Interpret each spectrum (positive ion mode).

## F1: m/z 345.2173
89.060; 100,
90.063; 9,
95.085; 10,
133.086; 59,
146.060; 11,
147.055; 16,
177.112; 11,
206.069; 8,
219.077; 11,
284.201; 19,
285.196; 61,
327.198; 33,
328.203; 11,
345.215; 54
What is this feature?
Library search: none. Formula: undetermined. Precursor loses C2H4O2 to 285.196. Low-mass fragments fit 95.085 C7H11+, 89.060 C4H9O2+. Often a marker: 89.060 (polyethylene glycol unit); isomers are possible. tR 5.2 min.

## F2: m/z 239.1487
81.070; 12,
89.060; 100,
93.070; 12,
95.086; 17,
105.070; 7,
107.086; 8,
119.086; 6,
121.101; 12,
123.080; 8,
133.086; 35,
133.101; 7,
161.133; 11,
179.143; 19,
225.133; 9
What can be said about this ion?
Likely pentaethylene glycol, OCCOCCOCCOCCOCCO (C10H22O6, [M+H]+). tR 5.0 min.
Possible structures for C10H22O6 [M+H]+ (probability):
- pentaethylene glycol, OCCOCCOCCOCCOCCO, p=76%
- other, p=24%
Peak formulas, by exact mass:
- m/z 225.133 C9H21O6+ (CH2 lost)
- m/z 123.080 C8H11O+
- m/z 121.101 C9H13+
- m/z 119.086 C9H11+
- m/z 107.086 C8H11+
- m/z 105.070 C8H9+
- m/z 95.086 C7H11+
- m/z 93.070 C7H9+
- m/z 89.060 C4H9O2+ (*CCOCCO)
- m/z 81.070 C6H9+

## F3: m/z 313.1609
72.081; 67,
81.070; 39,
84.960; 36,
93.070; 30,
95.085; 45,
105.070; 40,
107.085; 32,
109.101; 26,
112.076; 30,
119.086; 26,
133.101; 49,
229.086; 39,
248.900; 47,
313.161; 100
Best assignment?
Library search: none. Formula: undetermined. Low-mass fragments fit 119.086 C9H11+, 112.076 C6H10NO+, 109.101 C8H13+, 107.085 C8H11+, 105.070 C8H9+, 95.085 C7H11+, 93.070 C7H9+, 81.070 C6H9+, 72.081 C4H10N+. tR 5.1 min.

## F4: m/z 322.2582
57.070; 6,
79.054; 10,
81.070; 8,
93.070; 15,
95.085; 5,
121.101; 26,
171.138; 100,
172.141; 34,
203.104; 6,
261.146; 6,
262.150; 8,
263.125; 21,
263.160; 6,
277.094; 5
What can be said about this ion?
Tentative composition C16H36NO5+. This spectrum alone may not be enough to confirm it. tR 5.0 min.
Possible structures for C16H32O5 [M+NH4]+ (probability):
- 2-[2-(2-hydroxyethoxy)ethoxy]ethyl decanoate, CCCCCCCCCC(=O)OCCOCCOCCO, p=30%
- other, p=70%
Peak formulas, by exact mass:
- m/z 171.138 C10H19O2+
- m/z 121.101 C9H13+
- m/z 95.085 C7H11+
- m/z 93.070 C7H9+
- m/z 81.070 C6H9+
- m/z 79.054 C6H7+
- m/z 57.070 C4H9+

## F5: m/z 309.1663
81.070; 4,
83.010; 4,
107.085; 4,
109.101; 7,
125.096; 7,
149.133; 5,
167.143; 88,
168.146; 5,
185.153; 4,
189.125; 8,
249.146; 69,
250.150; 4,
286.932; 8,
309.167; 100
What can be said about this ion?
Tentative composition C15H26NaO5+. A better scan would help confirm this. tR 5.0 min.
Peak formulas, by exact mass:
- m/z 309.167 C15H26NaO5+ (precursor)
- m/z 249.146 C13H22NaO3+ (C2H4O2 lost)
- m/z 189.125 C11H18NaO+
- m/z 185.153 C11H21O2+
- m/z 167.143 C11H19O+
- m/z 149.133 C11H17+
- m/z 125.096 C8H13O+
- m/z 109.101 C8H13+
- m/z 107.085 C8H11+
- m/z 83.010 C2H4NaO2+
- m/z 81.070 C6H9+

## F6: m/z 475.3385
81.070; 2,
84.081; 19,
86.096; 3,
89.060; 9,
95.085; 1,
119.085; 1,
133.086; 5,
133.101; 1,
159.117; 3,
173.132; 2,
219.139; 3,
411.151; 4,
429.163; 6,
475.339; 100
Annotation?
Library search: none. Formula: undetermined. Low-mass fragments fit 173.132 C13H17+, 159.117 C12H15+, 119.085 C9H11+, 95.085 C7H11+, 89.060 C4H9O2+, 86.096 C5H12N+, 84.081 C5H10N+, 81.070 C6H9+. Often a marker: 89.060 (polyethylene glycol unit), 86.096 (leucine or isoleucine immonium), 84.081 (lysine or pipecolate immonium); isomers are possible. tR 5.0 min.

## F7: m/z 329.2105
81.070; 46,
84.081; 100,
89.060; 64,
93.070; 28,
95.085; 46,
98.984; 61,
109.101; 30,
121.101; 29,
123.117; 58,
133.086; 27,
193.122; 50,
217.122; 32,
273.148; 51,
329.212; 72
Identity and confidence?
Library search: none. Formula: undetermined. Precursor loses C4H8 to 273.148. Low-mass fragments fit 123.117 C9H15+, 121.101 C9H13+, 109.101 C8H13+, 95.085 C7H11+, 93.070 C7H9+, 89.060 C4H9O2+, 84.081 C5H10N+, 81.070 C6H9+. Often a marker: 89.060 (polyethylene glycol unit), 84.081 (lysine or pipecolate immonium); isomers are possible. tR 5.1 min.

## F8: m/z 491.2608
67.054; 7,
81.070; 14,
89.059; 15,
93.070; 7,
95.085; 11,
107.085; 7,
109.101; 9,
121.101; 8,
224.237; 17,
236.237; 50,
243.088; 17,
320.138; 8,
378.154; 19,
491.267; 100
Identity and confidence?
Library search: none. Formula: undetermined. Low-mass fragments fit 121.101 C9H13+, 109.101 C8H13+, 107.085 C8H11+, 95.085 C7H11+, 93.070 C7H9+, 89.059 C4H9O2+, 81.070 C6H9+, 67.054 C5H7+. Often a marker: 89.059 (polyethylene glycol unit); isomers are possible. tR 5.2 min.

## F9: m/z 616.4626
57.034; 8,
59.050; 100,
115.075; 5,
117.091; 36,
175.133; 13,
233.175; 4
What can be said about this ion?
Likely PPG (10), CC(O)COC(C)COC(C)COC(C)COC(C)COC(C)COC(C)COC(C)COC(C)COC(C)CO (C30H62O11, [M+NH4]+). Class: Organooxygen compounds. tR 5.1 min.
Possible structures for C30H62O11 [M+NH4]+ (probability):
- PPG (10), CC(O)COC(C)COC(C)COC(C)COC(C)COC(C)COC(C)COC(C)COC(C)COC(C)CO, p=81%
- CC(O)COC(C)COC(C)COC(C)COC(C)COCC(C)OCC(C)OCC(C)OCC(C)OCC(C)O, p=6%
- other, p=13%
Peak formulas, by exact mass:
- m/z 233.175 C12H25O4+
- m/z 175.133 C9H19O3+
- m/z 117.091 C6H13O2+
- m/z 115.075 C6H11O2+
- m/z 59.050 C3H7O+
- m/z 57.034 C3H5O+

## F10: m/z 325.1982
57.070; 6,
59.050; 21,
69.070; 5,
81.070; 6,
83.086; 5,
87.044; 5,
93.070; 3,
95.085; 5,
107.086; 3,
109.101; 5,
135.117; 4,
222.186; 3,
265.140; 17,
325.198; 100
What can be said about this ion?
Ion C16H30NaO5+, likely [M+Na]+ of C16H30O5; structure open. tR 5.0 min.
Peak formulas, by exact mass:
- m/z 325.198 C16H30NaO5+ (precursor)
- m/z 265.140 C13H22NaO4+ (C3H8O lost)
- m/z 135.117 C10H15+
- m/z 109.101 C8H13+
- m/z 107.086 C8H11+
- m/z 95.085 C7H11+
- m/z 93.070 C7H9+
- m/z 87.044 C4H7O2+
- m/z 83.086 C6H11+
- m/z 81.070 C6H9+
- m/z 69.070 C5H9+
- m/z 59.050 C3H7O+
- m/z 57.070 C4H9+

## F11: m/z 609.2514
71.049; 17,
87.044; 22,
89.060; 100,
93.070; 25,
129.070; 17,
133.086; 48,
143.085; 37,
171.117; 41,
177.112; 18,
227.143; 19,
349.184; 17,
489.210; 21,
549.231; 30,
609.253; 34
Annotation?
Ion C28H42NaO13+, likely [M+Na]+ of C28H42O13; structure open. tR 5.0 min.
Peak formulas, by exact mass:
- m/z 609.253 C28H42NaO13+ (precursor)
- m/z 549.231 C26H38NaO11+ (C2H4O2 lost)
- m/z 349.184 C14H30NaO8+
- m/z 227.143 C16H19O+
- m/z 177.112 C8H17O4+
- m/z 171.117 C13H15+
- m/z 143.085 C11H11+
- m/z 129.070 C10H9+
- m/z 93.070 C7H9+
- m/z 89.060 C4H9O2+
- m/z 87.044 C4H7O2+
- m/z 71.049 C4H7O+

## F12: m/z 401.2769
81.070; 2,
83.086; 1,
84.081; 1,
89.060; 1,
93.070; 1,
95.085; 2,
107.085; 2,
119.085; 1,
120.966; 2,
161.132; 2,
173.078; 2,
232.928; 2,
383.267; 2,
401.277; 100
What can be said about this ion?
Tentative composition C22H38N2NaO3+. This ion alone may not settle the call. tR 5.0 min.
Peak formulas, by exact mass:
- m/z 401.277 C22H38N2NaO3+ (precursor)
- m/z 383.267 C22H36N2NaO2+ (H2O lost)
- m/z 161.132 C12H17+
- m/z 119.085 C9H11+
- m/z 107.085 C8H11+
- m/z 95.085 C7H11+
- m/z 93.070 C7H9+
- m/z 84.081 C5H10N+
- m/z 83.086 C6H11+
- m/z 81.070 C6H9+

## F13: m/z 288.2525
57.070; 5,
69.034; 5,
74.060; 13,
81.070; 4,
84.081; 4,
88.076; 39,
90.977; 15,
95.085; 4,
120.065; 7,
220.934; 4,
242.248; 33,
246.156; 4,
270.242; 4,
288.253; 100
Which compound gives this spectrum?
Ion C16H34NO3+, likely [M+H]+ of C16H33NO3; structure open. Class: Carboxylic acids and derivatives. tR 5.1 min.
Possible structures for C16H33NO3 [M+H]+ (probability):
- 2-[dodecyl(2-hydroxyethyl)amino]acetic acid, CCCCCCCCCCCCN(CCO)CC(=O)O, p=25%
- other, p=75%
Peak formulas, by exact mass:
- m/z 288.253 C16H34NO3+ (precursor)
- m/z 270.242 C16H32NO2+ (H2O lost)
- m/z 242.248 C15H32NO+ (CH2O2 lost)
- m/z 120.065 C4H10NO3+
- m/z 95.085 C7H11+
- m/z 88.076 C4H10NO+
- m/z 84.081 C5H10N+
- m/z 81.070 C6H9+
- m/z 74.060 C3H8NO+
- m/z 69.034 C4H5O+
- m/z 57.070 C4H9+

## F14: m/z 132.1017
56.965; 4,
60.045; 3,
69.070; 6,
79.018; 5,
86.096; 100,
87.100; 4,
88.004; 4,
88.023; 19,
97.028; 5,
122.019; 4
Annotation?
Tentatively Leucine, CC(C)CC(N)C(=O)O or a related isomer (C6H13NO2, [M+H]+). Class: Carboxylic acids and derivatives. tR 5.1 min.
Possible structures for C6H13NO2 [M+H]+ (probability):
- Leucine, CC(C)CC(N)C(=O)O, p=50%
- Isoleucine, CCC(C)C(N)C(=O)O, p=8%
- Norleucine, CCCCC(N)C(=O)O, p=3%
- other, p=39%
Peak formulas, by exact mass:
- m/z 86.096 C5H12N+ (CH2O2 lost)
- m/z 69.070 C5H9+ (CH5NO2 lost)

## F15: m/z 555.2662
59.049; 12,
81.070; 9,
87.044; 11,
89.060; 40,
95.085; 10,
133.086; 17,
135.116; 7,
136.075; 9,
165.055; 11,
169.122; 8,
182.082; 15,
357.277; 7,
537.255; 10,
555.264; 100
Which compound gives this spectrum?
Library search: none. Tentative formulas, best first: C28H40N2NaO8+, score 0.22; C25H39N4O10+, score 0.15. Precursor loses H2O to 537.255. Low-mass fragments fit 136.075 C8H10NO+, 135.116 C10H15+, 95.085 C7H11+, 89.060 C4H9O2+, 87.044 C4H7O2+, 81.070 C6H9+, 59.049 C3H7O+. Often a marker: 136.075 (tyrosine immonium), 89.060 (polyethylene glycol unit); isomers are possible. tR 4.9 min.

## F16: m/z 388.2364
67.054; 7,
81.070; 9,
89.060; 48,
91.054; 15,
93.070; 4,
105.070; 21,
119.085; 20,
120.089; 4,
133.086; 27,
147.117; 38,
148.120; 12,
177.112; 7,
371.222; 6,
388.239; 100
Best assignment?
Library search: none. Formula: undetermined. Low-mass fragments fit 147.117 C11H15+, 119.085 C9H11+, 105.070 C8H9+, 93.070 C7H9+, 91.054 C7H7+, 89.060 C4H9O2+, 81.070 C6H9+, 67.054 C5H7+. Often a marker: 91.054 (benzyl or tropylium), 89.060 (polyethylene glycol unit); isomers are possible. tR 5.1 min.

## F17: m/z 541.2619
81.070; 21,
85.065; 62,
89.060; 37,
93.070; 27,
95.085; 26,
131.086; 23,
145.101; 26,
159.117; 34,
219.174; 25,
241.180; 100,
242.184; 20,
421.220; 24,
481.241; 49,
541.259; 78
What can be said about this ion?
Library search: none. Formula: undetermined. Precursor loses C2H4O2 to 481.241. Low-mass fragments fit 159.117 C12H15+, 145.101 C11H13+, 131.086 C10H11+, 95.085 C7H11+, 93.070 C7H9+, 89.060 C4H9O2+, 85.065 C5H9O+, 81.070 C6H9+. Often a marker: 89.060 (polyethylene glycol unit); isomers are possible. tR 5.0 min.

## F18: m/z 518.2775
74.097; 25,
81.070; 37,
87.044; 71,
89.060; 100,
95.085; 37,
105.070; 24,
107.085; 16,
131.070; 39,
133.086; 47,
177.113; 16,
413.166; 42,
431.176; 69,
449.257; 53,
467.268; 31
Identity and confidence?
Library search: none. Formula: undetermined. Low-mass fragments fit 131.070 C6H11O3+, 107.085 C8H11+, 105.070 C8H9+, 95.085 C7H11+, 89.060 C4H9O2+, 87.044 C4H7O2+, 81.070 C6H9+, 74.097 C4H12N+. Often a marker: 89.060 (polyethylene glycol unit); isomers are possible. tR 5.1 min.

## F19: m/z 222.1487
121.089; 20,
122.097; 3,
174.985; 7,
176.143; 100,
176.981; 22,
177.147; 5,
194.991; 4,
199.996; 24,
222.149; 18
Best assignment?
Tentative composition C13H20NO2+. This spectrum alone may not be enough to confirm it. tR 5.0 min.
Peak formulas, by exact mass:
- m/z 222.149 C13H20NO2+ (precursor)
- m/z 176.143 C12H18N+ (CH2O2 lost)
- m/z 121.089 C8H11N+•

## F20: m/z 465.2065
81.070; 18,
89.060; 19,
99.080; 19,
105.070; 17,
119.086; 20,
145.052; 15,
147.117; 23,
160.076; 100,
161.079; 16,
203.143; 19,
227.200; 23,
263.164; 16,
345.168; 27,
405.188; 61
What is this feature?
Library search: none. Tentative formulas, best first: C19H33N2O11+, score 0.52. Top candidate: [M+H]+ of C19H32N2O11. Under C19H33N2O11+: assigned ions: 405.188 C17H29N2O9+, 263.164 C16H23O3+, 227.200 C14H27O2+, 203.143 C14H19O+, 160.076 C10H10NO+, 147.117 C11H15+, 119.086 C9H11+, 105.070 C8H9+, 99.080 C6H11O+, 89.060 C4H9O2+, 81.070 C6H9+. tR 4.9 min.

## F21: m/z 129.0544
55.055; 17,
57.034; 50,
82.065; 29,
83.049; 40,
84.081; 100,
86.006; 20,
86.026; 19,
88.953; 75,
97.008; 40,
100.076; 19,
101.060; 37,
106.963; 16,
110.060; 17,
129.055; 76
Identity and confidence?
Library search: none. Formula: undetermined. Precursor loses CO to 101.060, CH2O2 to 83.049, C2H2O3 to 55.055. Low-mass fragments fit 101.060 C5H9O2+, 83.049 C5H7O+, 57.034 C3H5O+, 55.055 C4H7+. tR 5.1 min.

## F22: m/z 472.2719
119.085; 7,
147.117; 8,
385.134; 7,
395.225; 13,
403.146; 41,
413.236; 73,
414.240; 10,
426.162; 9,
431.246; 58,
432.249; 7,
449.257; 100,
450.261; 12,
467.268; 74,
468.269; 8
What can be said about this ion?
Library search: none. Formula: undetermined. Low-mass fragments fit 147.117 C11H15+, 119.085 C9H11+. tR 5.1 min.

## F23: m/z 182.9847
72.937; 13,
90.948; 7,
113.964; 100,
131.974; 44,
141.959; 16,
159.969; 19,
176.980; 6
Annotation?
Reads as inorganic or metal-containing ion. tR 5.0 min.

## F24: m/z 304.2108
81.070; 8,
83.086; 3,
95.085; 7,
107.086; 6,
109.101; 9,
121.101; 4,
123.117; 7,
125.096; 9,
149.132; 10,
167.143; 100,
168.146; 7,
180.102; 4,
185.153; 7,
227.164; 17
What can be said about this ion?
Ion C15H30NO5+, likely [M+NH4]+ of C15H26O5; structure open. tR 5.0 min.
Peak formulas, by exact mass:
- m/z 227.164 C13H23O3+ (C2H7NO2 lost)
- m/z 185.153 C11H21O2+
- m/z 167.143 C11H19O+
- m/z 149.132 C11H17+
- m/z 125.096 C8H13O+
- m/z 123.117 C9H15+
- m/z 109.101 C8H13+
- m/z 107.086 C8H11+
- m/z 95.085 C7H11+
- m/z 81.070 C6H9+

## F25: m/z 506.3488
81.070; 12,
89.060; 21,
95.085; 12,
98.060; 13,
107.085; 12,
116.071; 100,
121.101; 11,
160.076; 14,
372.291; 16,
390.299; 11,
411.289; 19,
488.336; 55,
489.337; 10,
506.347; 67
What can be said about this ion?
Tentative composition C29H48NO6+. tR 5.0 min.
Peak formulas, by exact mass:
- m/z 506.347 C29H48NO6+ (precursor)
- m/z 488.336 C29H46NO5+ (H2O lost)
- m/z 411.289 C27H39O3+ (C2H9NO3 lost)
- m/z 390.299 C24H40NO3+
- m/z 372.291 C24H38NO2+
- m/z 160.076 C10H10NO+
- m/z 121.101 C9H13+
- m/z 116.071 C5H10NO2+
- m/z 107.085 C8H11+
- m/z 98.060 C5H8NO+
- m/z 95.085 C7H11+
- m/z 81.070 C6H9+

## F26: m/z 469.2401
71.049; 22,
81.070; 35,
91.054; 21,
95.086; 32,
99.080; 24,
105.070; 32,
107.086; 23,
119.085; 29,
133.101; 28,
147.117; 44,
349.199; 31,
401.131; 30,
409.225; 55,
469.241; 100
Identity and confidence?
Tentative composition C22H38NaO9+. This spectrum alone may not be enough to confirm it. tR 5.0 min.
Peak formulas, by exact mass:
- m/z 469.241 C22H38NaO9+ (precursor)
- m/z 147.117 C11H15+
- m/z 119.085 C9H11+
- m/z 107.086 C8H11+
- m/z 105.070 C8H9+
- m/z 99.080 C6H11O+
- m/z 95.086 C7H11+
- m/z 91.054 C7H7+
- m/z 81.070 C6H9+
- m/z 71.049 C4H7O+

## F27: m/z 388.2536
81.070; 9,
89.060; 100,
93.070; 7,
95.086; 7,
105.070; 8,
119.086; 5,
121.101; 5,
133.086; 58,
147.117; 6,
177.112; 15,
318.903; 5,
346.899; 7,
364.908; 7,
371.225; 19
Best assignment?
Tentatively Octaethylene glycol, OCCOCCOCCOCCOCCOCCOCCOCCO (C16H34O9, [M+NH4]+). Class: Organooxygen compounds. tR 5.0 min.
Possible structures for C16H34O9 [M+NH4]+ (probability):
- Octaethylene glycol, OCCOCCOCCOCCOCCOCCOCCOCCO, p=58%
- other, p=42%
Peak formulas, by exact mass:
- m/z 177.112 C8H17O4+
- m/z 147.117 C11H15+
- m/z 121.101 C9H13+
- m/z 119.086 C9H11+
- m/z 105.070 C8H9+
- m/z 95.086 C7H11+
- m/z 93.070 C7H9+
- m/z 89.060 C4H9O2+
- m/z 81.070 C6H9+

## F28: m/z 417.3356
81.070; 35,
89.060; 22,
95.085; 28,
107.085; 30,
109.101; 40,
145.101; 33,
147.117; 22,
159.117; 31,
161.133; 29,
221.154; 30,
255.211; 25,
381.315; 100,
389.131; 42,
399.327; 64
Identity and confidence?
Ion C27H45O3+, likely [M+H-2H2O]+ of C27H48O5; structure open. Class: Steroids and steroid derivatives. tR 5.0 min.
Possible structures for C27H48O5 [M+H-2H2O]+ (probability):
- CC(CO)CC(O)CC(C)C1CCC2C3C(O)CC4CC(O)CCC4(C)C3CC(O)C12C, p=6%
- Latimerol, CC(CCCC(CO)CO)C1CCC2C3C(O)CC4CC(O)CCC4(C)C3CC(O)C12C, p=5%
- 5beta-Bufol, CC(CCCC(C)(O)CO)C1CCC2C3C(O)CC4CC(O)CCC4(C)C3CC(O)C12C, p=4%
- other, p=85%
Peak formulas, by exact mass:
- m/z 399.327 C27H43O2+ (H2O lost)
- m/z 381.315 C27H41O+ (2 H2O lost)
- m/z 255.211 C19H27+
- m/z 221.154 C14H21O2+
- m/z 161.133 C12H17+
- m/z 159.117 C12H15+
- m/z 147.117 C11H15+
- m/z 145.101 C11H13+
- m/z 109.101 C8H13+
- m/z 107.085 C8H11+
- m/z 95.085 C7H11+
- m/z 81.070 C6H9+

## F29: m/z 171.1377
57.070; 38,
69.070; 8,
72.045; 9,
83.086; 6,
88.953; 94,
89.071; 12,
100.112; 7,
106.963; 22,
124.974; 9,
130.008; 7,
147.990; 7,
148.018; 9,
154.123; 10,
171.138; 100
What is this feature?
Composition C10H19O2+; not identified further. tR 5.0 min.

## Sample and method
Organism or sample type: Homo sapiens
Acquired on: Q Exactive
Study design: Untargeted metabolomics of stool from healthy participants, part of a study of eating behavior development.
Sample: clinical group: healthy; material: stool; extract: ethanol-water (9:1); method: C18 RP-UHPLC, Q Exactive, positive mode
Data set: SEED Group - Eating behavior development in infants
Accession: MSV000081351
